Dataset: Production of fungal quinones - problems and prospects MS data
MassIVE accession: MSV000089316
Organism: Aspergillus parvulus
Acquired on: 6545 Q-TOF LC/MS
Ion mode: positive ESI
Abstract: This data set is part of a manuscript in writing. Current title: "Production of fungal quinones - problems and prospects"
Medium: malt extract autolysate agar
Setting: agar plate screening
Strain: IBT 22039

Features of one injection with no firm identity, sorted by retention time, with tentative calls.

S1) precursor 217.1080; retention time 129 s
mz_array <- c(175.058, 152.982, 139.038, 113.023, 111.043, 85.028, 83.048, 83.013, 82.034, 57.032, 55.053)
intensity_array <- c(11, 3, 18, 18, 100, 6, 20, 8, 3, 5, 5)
ann <- c(NA, NA, "C7H7O3+ (C3H10O2 lost)", "C5H5O3+", "C6H7O2+", "C4H5O2+", "C5H7O+", "C4H3O2+", NA, NA, NA)
ID: Ion formula probably C10H17O5+. Estimated probability 0.60.

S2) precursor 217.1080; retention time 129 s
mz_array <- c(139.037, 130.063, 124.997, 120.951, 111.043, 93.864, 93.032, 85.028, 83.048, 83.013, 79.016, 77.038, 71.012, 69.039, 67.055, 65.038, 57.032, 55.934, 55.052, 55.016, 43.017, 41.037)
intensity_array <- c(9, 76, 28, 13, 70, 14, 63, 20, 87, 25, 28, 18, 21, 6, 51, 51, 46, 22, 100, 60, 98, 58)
ann <- c("C7H7O3+ (C3H10O2 lost)", NA, NA, NA, "C6H7O2+", NA, "C6H5O+", "C4H5O2+", "C5H7O+", "C4H3O2+", NA, "C6H5+", "C3H3O2+", NA, NA, "C5H5+", NA, NA, NA, NA, "C2H3O+", "C3H5+")
ID: Ion formula probably C10H17O5+. This scan alone may not settle the call. Estimated probability 0.81.

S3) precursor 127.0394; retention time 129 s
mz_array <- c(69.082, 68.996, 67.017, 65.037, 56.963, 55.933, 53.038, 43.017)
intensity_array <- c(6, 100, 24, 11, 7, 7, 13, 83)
ann <- c(NA, "C3HO2+ (C3H6O lost)", "C4H3O+ (C2H4O2 lost)", NA, NA, NA, "C4H5+ (C2H2O3 lost)", "C2H3O+ (C4H4O2 lost)")
ID: Composition C6H7O3+; not identified further. Class: Pyrans. This scan alone may not settle the call. Estimated probability 0.97.

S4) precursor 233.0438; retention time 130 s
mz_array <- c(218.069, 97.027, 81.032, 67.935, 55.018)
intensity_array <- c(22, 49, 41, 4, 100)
ann <- c(NA, "C5H5O2+", NA, NA, "C3H3O+")
ID: Tentatively Xylitol 5-phosphate, O=P(O)(O)OCC(O)C(O)C(O)CO (C5H13O8P, [M+H]+). Class: Organic phosphoric acids and derivatives. This scan alone may not settle the call. Estimated probability 0.53.
Possible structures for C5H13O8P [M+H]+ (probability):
  Xylitol 5-phosphate, O=P(O)(O)OCC(O)C(O)C(O)CO, p=0.53
  O=P(O)(O)OC(CO)C(O)C(O)CO, p=0.03
  none of these, p=0.44

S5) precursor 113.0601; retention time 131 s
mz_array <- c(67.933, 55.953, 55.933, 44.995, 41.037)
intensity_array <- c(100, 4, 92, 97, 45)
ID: Likely formula C6H8O2 ([M+H]+, ion C6H9O2+). Some main peaks are unassigned, so the spectrum may be mixed.

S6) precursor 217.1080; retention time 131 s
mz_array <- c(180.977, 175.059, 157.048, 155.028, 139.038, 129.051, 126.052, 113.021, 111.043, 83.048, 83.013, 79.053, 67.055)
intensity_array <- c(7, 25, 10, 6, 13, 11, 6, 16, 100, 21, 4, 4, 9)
ann <- c(NA, "C7H11O5+ (C3H6 lost)", "C7H9O4+ (C3H8O lost)", NA, "C7H7O3+ (C3H10O2 lost)", NA, NA, NA, "C6H7O2+", "C5H7O+", NA, NA, "C5H7+")
ID: Ion formula probably C10H17O5+. Estimated probability 0.60.

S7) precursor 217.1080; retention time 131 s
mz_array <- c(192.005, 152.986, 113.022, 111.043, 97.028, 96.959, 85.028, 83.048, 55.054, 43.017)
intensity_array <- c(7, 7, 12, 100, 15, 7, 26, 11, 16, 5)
ann <- c(NA, NA, "C5H5O3+", "C6H7O2+", "C5H5O2+", NA, "C4H5O2+", "C5H7O+", "C4H7+", "C2H3O+")
ID: Ion formula probably C10H17O5+. Estimated probability 0.63.

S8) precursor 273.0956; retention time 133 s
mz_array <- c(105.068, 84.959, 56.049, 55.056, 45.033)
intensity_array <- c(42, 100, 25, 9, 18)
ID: Small ions: 105.068 C8H9+, 56.049 C3H6N+, 45.033 C2H5O+. Formula: undetermined. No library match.

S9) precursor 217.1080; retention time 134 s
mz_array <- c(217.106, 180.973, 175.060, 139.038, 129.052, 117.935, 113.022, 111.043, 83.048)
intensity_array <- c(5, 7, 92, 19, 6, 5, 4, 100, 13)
ann <- c("C10H17O5+ precursor", NA, NA, "C7H7O3+ (C3H10O2 lost)", NA, NA, "C5H5O3+", "C6H7O2+", "C5H7O+")
ID: Ion formula probably C10H17O5+. Estimated probability 0.60.

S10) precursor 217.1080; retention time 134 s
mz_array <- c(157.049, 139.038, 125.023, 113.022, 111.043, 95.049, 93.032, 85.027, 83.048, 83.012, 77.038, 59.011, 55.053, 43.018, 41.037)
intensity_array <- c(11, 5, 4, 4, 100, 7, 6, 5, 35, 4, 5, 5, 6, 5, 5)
ann <- c("C7H9O4+ (C3H8O lost)", "C7H7O3+ (C3H10O2 lost)", NA, NA, "C6H7O2+", "C6H7O+", "C6H5O+", "C4H5O2+", "C5H7O+", NA, "C6H5+", NA, "C4H7+", "C2H3O+", NA)
ID: Ion formula probably C10H17O5+. Estimated probability 0.80.

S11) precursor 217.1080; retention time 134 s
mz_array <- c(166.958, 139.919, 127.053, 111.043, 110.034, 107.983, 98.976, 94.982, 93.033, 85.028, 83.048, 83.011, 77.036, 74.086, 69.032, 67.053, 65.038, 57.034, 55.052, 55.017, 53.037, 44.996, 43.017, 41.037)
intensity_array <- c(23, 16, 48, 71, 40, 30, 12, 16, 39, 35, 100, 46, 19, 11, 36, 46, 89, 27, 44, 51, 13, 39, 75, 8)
ann <- c(NA, NA, "C10H7+ (H10O5 lost)", "C6H7O2+", NA, NA, NA, NA, "C6H5O+", "C4H5O2+", "C5H7O+", "C4H3O2+", NA, NA, NA, "C5H7+", "C5H5+", "C3H5O+", NA, "C3H3O+", "C4H5+", "CHO2+", "C2H3O+", NA)
ID: Likely formula C10H16O5 ([M+H]+, ion C10H17O5+). Estimated probability 0.90.
Possible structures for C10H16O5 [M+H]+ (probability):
  CC(C)C(=O)OC1COC2C(O)COC12, p=0.11
  none of these, p=0.89

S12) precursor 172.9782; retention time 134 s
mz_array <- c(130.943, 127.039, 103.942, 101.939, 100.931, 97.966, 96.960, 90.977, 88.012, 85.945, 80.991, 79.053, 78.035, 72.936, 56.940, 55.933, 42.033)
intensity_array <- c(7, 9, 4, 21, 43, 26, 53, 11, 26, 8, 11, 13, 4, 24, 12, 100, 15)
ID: Likely inorganic or metal-containing ion. Estimated probability 0.80.

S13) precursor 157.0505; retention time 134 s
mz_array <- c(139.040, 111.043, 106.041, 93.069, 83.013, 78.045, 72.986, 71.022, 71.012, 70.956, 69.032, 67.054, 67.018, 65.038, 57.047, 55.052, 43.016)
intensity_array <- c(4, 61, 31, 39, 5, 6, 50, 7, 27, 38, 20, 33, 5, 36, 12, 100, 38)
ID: Ion formula probably C7H9O4+.

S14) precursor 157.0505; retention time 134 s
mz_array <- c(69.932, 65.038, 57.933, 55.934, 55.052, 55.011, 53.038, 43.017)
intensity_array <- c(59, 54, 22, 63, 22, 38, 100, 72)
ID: Composition C7H9O4+; not identified further.

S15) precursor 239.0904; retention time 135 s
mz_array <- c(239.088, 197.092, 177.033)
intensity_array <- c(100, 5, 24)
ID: Composition C10H16NaO5+; not identified further. Another ion of the same compound would help confirm this.

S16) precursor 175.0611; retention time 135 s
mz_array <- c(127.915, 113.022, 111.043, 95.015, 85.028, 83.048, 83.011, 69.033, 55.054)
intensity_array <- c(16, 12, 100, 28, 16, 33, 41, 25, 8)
ann <- c(NA, "C5H5O3+ (C2H6O2 lost)", "C6H7O2+ (CH2O2 + H2O lost)", NA, "C4H5O2+ (C3H6O3 lost)", "C5H7O+ (C2H4O4 lost)", NA, "C4H5O+", "C4H7+")
ID: Likely formula C7H10O5 ([M+H]+, ion C7H11O5+). Estimated probability 0.89.

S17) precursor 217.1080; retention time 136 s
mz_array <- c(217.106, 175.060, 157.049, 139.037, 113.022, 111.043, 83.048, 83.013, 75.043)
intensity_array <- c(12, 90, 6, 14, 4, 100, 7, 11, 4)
ann <- c("C10H17O5+ precursor", "C7H11O5+ (C3H6 lost)", "C7H9O4+ (C3H8O lost)", "C7H7O3+ (C3H10O2 lost)", "C5H5O3+", "C6H7O2+", "C5H7O+", "C4H3O2+", NA)
ID: Ion formula probably C10H17O5+. Estimated probability 0.60.

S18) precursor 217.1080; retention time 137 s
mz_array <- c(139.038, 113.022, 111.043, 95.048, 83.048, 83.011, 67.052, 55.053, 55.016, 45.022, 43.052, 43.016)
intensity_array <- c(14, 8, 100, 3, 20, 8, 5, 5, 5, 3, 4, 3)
ann <- c("C7H7O3+ (C3H10O2 lost)", "C5H5O3+", "C6H7O2+", NA, "C5H7O+", NA, NA, NA, NA, NA, NA, NA)
ID: Ion formula probably C10H17O5+. Estimated probability 0.80.

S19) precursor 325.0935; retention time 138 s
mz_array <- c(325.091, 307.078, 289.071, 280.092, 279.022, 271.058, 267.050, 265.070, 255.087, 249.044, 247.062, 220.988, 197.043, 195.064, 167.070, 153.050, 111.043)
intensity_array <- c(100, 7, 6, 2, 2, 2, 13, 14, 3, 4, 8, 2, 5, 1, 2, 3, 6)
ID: Composition C15H17O8+; not identified further. This scan alone may not settle the call.
